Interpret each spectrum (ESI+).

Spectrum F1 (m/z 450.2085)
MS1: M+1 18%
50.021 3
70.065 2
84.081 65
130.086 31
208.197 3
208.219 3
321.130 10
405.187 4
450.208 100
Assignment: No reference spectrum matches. Candidate ion formulas, none certain: C18H32N3O10+ 0.84. The first would be C18H31N3O10 as [M+H]+. Assuming C18H32N3O10+: fragments: 130.086 C6H12NO2+, 84.081 C5H10N+. Retention 11.1 min. Collision energy 30.

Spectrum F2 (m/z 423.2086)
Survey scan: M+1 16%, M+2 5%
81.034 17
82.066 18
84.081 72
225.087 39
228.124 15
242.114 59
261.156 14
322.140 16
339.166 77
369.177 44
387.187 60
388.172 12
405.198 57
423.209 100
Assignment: Fragment formulas: 405.198 C16H29N4O8+, 387.187 C16H27N4O7+, 369.177 C16H25N4O6+, 242.114 C10H16N3O4+, 225.087 C10H13N2O4+, 84.081 C5H10N+. Likely formula C16H30N4O9 ([M+H]+, ion C16H31N4O9+). Class: Carboxylic acids and derivatives. Retention 11.0 min. Collision energy 30.
Ranked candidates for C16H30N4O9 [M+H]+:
  17% NC(=O)CC(NC(=O)C(N)CCCCNCC(=O)C(O)C(O)C(O)CO)C(=O)O (in silico)
  83% something else

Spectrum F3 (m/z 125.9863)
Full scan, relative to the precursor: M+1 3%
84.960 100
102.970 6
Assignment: Reads as inorganic or metal-containing ion. Retention 11.0 min. Collision energy 30.

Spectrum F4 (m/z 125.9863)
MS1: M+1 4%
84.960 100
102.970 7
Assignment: Probably not a sample metabolite as such: calcium adduct ion, CaC3H4NO2+. Retention 11.1 min. Collision energy 30.

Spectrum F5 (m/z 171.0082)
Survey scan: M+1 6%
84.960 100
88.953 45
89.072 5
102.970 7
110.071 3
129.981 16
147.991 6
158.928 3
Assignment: Reads as inorganic or metal-containing ion. Retention 11.3 min. Collision energy 30.

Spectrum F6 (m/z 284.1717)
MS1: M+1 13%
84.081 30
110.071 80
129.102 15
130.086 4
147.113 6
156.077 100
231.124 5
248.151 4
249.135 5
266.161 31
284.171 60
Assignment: [M+H]+ of C12H21N5O3; a weak lead is Histidinyl-Lysine, NCCCCC(NC(=O)C(N)Cc1c[nH]cn1)C(=O)O or something close to it. Class: Carboxylic acids and derivatives. Retention 11.1 min. Collision energy 30.
Ranked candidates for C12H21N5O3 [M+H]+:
  54% Histidinyl-Lysine, NCCCCC(NC(=O)C(N)Cc1c[nH]cn1)C(=O)O
  46% something else

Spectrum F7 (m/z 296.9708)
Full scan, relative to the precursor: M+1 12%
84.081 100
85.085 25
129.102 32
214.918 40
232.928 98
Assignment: Reads as inorganic or metal-containing ion. This scan alone may not settle the call. Retention 11.3 min. Collision energy 30.

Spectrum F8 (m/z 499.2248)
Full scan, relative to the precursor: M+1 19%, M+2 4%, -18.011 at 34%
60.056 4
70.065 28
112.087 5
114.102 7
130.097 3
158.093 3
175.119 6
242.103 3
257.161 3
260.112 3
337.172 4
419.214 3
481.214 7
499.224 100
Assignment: Main product ions: 114.102 C5H12N3+, 70.065 C4H8N+. Tentative composition C18H35N4O12+. Retention 11.0 min. Collision energy 30.
Ranked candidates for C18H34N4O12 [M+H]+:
  17% NC(N)=NCCCC(NCC1(O)OCC(O)C(OC2OC(CO)C(O)C(O)C2O)C1O)C(=O)O
  4% N2-Maltulosylarginine, N=C(N)NCCCC(NCC1(O)OCC(OC2OC(CO)C(O)C(O)C2O)C(O)C1O)C(=O)O
  79% something else

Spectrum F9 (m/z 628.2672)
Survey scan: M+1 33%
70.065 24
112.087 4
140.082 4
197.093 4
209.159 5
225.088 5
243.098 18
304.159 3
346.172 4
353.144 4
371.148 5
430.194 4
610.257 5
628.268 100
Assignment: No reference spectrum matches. No confident formula. Mass differences fit H2O to 610.257. Fragments with one fitting formula: 140.082 C6H10N3O+, 112.087 C5H10N3+, 70.065 C4H8N+. Retention 11.3 min. Collision energy 30.

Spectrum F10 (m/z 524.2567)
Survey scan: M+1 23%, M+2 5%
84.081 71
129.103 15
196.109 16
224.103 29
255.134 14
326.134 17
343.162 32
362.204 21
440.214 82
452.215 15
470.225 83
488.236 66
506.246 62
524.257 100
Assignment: Main product ions: 470.225 C20H32N5O8+, 84.081 C5H10N+. Likely formula C20H37N5O11 ([M+H]+, ion C20H38N5O11+). Retention 11.0 min. Collision energy 30.

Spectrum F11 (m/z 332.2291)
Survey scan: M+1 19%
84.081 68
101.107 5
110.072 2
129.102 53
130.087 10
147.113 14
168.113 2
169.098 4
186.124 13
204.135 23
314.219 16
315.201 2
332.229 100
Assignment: Fragment formulas: 314.219 C14H28N5O3+, 204.135 C8H18N3O3+, 186.124 C8H16N3O2+, 147.113 C6H15N2O2+, 129.102 C6H13N2O+, 84.081 C5H10N+. [M+H]+ of C14H29N5O4; a weak lead is H-Lys-Gly-Lys-OH, NCCCCC(N)C(=O)NCC(=O)NC(CCCCN)C(=O)O or something close to it. Retention 11.3 min. Collision energy 30.
Ranked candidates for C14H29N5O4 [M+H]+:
  53% H-Lys-Gly-Lys-OH, NCCCCC(N)C(=O)NCC(=O)NC(CCCCN)C(=O)O
  47% something else

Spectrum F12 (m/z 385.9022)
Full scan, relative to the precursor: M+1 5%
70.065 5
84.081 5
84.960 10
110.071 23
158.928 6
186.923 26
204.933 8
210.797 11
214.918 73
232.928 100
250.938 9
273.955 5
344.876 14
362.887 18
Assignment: Reads as inorganic or metal-containing ion. Retention 11.3 min. Collision energy 30.

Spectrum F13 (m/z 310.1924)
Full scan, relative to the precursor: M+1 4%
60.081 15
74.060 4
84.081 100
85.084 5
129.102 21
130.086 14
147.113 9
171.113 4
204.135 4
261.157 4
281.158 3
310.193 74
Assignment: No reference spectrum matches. No confident formula. Fragments with one fitting formula: 147.113 C6H15N2O2+, 129.102 C6H13N2O+, 84.081 C5H10N+, 60.081 C3H10N+. Retention 11.2 min. Collision energy 30.

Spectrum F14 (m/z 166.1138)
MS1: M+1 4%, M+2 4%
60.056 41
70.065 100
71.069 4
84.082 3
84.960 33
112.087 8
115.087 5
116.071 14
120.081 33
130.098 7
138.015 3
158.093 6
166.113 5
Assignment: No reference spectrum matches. No confident formula. Retention 11.1 min. Collision energy 30.

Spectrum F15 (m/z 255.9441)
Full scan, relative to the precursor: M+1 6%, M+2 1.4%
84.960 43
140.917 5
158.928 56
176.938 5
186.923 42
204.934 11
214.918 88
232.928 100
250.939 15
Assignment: Reads as inorganic or metal-containing ion. Retention 11.3 min. Collision energy 30.

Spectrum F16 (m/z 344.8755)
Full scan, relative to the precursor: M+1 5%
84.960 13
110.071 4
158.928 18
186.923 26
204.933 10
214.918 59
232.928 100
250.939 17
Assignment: Reads as inorganic or metal-containing ion. Retention 11.3 min. Collision energy 30.

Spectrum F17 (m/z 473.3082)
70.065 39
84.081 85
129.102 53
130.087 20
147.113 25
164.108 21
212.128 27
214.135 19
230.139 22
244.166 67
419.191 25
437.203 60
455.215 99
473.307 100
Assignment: Tentative composition C21H41N6O6+. The call may need more than this one scan. The spectrum may be mixed. Retention 11.1 min. Collision energy 30.
Ranked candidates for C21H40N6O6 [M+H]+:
  31% CC(NC(=O)C(NC(=O)C(NC(=O)C(N)CCCCN)C(C)C)C(C)C)C(=O)NCC(=O)O
  69% something else

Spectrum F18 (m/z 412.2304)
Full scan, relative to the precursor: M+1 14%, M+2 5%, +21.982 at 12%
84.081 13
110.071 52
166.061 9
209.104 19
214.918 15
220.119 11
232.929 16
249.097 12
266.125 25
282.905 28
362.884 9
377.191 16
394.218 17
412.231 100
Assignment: Main product ions: 266.125 C11H16N5O3+, 209.104 C9H13N4O2+, 110.071 C5H8N3+, 84.081 C5H10N+. Tentative composition C17H30N7O5+. Retention 11.2 min. Collision energy 30.

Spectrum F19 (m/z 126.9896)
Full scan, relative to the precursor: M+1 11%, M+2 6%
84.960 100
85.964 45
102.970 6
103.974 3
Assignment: Reads as inorganic or metal-containing ion. Retention 11.3 min. Collision energy 30.

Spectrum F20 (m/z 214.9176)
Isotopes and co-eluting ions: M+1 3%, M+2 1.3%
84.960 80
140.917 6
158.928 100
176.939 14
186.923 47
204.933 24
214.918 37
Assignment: Reads as inorganic or metal-containing ion. Retention 11.3 min. Collision energy 30.

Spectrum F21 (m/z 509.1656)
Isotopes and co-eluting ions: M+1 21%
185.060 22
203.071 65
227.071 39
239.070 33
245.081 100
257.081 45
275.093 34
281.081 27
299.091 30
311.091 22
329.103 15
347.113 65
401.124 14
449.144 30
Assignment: Fragments: 347.113 C18H19O7+, 245.081 C14H13O4+, 203.071 C12H11O3+. Tentative composition C24H29O12+. Retention 11.2 min. Collision energy 30.

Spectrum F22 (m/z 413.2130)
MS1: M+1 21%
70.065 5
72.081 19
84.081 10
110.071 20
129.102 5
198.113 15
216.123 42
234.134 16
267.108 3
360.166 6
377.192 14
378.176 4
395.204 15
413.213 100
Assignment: Tentative composition C16H33N2O10+. Retention 11.0 min. Collision energy 30.

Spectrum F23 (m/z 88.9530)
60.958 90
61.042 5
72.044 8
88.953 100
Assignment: Reads as inorganic or metal-containing ion. This scan alone may not settle the call. Retention 11.3 min. Collision energy 30.

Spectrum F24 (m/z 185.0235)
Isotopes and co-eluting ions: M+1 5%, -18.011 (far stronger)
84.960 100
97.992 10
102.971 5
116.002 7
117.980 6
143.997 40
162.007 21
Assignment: Probably not a sample metabolite as such: calcium adduct ion, CaC5H9N2O3+. Retention 11.3 min. Collision energy 30.

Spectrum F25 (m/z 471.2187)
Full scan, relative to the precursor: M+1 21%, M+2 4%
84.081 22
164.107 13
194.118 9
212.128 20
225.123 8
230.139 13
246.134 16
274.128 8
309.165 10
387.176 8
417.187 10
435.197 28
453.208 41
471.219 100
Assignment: Fragments: 453.208 C18H33N2O11+, 435.197 C18H31N2O10+, 212.128 C11H18NO3+, 84.081 C5H10N+. [M+H]+ of C18H34N2O12; a weak lead is O=C(O)C(CCCCNCC(=O)C(O)C(O)C(O)CO)NCC(=O)C(O)C(O)C(O)CO or something close to it. Retention 11.0 min. Collision energy 30.
Ranked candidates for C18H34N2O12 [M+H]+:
  19% O=C(O)C(CCCCNCC(=O)C(O)C(O)C(O)CO)NCC(=O)C(O)C(O)C(O)CO
  12% NC(CCCCNCC1(O)OCC(O)C(OC2OC(CO)C(O)C(O)C2O)C1O)C(=O)O
  8% NC(CCCCNCC(=O)C(O)C(OC1OC(CO)C(O)C(O)C1O)C(O)CO)C(=O)O
  61% something else

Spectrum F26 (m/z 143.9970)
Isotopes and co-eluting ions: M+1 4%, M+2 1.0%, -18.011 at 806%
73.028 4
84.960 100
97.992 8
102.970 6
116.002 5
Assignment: Probably not a sample metabolite as such: calcium adduct ion, CaC4H5N2Na+. Retention 11.3 min. Collision energy 30.

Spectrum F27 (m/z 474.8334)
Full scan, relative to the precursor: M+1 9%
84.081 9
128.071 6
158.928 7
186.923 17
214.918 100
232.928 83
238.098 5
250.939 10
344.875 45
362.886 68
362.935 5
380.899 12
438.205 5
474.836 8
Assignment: Reads as inorganic or metal-containing ion. Retention 11.3 min. Collision energy 30.

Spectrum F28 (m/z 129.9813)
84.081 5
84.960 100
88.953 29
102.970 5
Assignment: Reads as inorganic or metal-containing ion. Retention 11.3 min. Collision energy 30.

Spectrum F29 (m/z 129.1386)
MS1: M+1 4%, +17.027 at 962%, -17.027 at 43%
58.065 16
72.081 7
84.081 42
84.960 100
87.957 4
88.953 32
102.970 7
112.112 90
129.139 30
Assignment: Peaks explained: 112.112 C7H14N+, 84.081 C5H10N+, 72.081 C4H10N+, 58.065 C3H8N+. The ion is C7H17N2+. Class: Organonitrogen compounds. May be an in-source fragment. Retention 11.3 min. Collision energy 30.

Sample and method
MS platform: Thermo Q Exactive HF hybrid Orbitrap
Preparation in this study: Intestinal content lysed in acetonitrile/methanol/ammonium bicarbonate, protein precipitated with methanol, MTBE liquid-liquid extraction, hydrophilic phase analysed by HILIC ( XBridge BEH Amide) on Q Exactive HF, positive mode.
Run type: pooled QC
Sample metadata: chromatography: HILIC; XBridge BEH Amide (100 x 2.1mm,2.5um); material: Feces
Study: Short-term alterations in dietary amino acids override host genetic susceptibility and reveal mechanisms of Salmonella Typhimurium small intestine colonization
Repository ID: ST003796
